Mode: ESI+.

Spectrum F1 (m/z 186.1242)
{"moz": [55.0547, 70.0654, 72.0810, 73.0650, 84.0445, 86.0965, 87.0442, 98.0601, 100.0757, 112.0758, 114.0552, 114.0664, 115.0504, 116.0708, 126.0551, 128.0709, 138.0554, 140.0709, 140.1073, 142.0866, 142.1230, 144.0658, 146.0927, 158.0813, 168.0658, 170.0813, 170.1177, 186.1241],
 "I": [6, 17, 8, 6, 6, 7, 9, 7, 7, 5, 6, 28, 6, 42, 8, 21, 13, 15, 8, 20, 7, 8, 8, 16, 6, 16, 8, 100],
 "assignment": ["C4H7+", "C4H8N+", "C4H10N+", "C4H9O+", "C4H6NO+", "C5H12N+", "C4H7O2+", "C5H8NO+", "C5H10NO+", "C6H10NO+", "C5H8NO2+", "C4H8N3O+", "C4H7N2O2+", "C5H10NO2+", "C6H8NO2+", "C6H10NO2+", "", "C7H10NO2+", "", "C7H12NO2+", "", "", "C5H12N3O2+", "", "", "", "", "C8H16N3O2+ precursor"]}
Call: Tentative composition C8H16N3O2+. Observed at 0.3 min.

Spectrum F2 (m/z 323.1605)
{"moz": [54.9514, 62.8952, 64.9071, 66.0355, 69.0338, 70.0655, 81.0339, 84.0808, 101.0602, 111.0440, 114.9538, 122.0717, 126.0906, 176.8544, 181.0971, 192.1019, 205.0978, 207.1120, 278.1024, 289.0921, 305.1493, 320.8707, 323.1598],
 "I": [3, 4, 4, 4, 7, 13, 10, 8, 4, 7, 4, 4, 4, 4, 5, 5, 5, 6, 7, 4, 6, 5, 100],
 "assignment": ["", "", "", "", "C4H5O+", "C4H8N+", "C5H5O+", "C5H10N+", "C5H9O2+", "C6H7O2+", "", "", "C7H12NO+", "", "C9H13N2O2+", "C11H14NO2+", "C11H13N2O2+", "", "C14H16NO5+", "", "C16H21N2O4+", "", "C16H23N2O5+ precursor"]}
Call: Likely formula C16H22N2O5 ([M+H]+, ion C16H23N2O5+). Observed at 0.6 min.

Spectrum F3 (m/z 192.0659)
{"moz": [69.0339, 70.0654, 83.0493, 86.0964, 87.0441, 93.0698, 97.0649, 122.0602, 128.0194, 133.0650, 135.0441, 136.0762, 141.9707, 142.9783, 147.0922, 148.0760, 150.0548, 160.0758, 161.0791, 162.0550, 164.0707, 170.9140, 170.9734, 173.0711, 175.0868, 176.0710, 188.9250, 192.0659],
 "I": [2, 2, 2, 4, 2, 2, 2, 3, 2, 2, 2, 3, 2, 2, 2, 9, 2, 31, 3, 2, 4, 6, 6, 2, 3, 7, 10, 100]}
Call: Losses from the precursor: CO to 164.0707, CO2 to 148.0760. Low-mass fragments fit 150.0548 C8H8NO2+, 136.0762 C8H10NO+, 122.0602 C7H8NO+, 97.0649 C6H9O+, 93.0698 C7H9+, 83.0493 C5H7O+, 70.0654 C4H8N+, 69.0339 C4H5O+. Observed at 0.4 min.
